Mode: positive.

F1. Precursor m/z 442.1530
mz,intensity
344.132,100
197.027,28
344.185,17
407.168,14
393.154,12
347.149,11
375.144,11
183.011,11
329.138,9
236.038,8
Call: Candidate ion formulas, none certain: C20H28NO8S+ (77% of fragment height). If C20H28NO8S+: main product ions: 393.154 C20H25O8+, 375.144 C20H23O7+, 347.149 C19H23O6+, 344.132 C19H22NO3S+, 329.138 C19H21O5+, 236.038 C11H10NO3S+, 197.027 C9H9O3S+, 183.011 C8H7O3S+. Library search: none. Elutes at 6.7 min.

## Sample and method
Source given for the study: environmental samples
MS platform: Q Exactive
Sample: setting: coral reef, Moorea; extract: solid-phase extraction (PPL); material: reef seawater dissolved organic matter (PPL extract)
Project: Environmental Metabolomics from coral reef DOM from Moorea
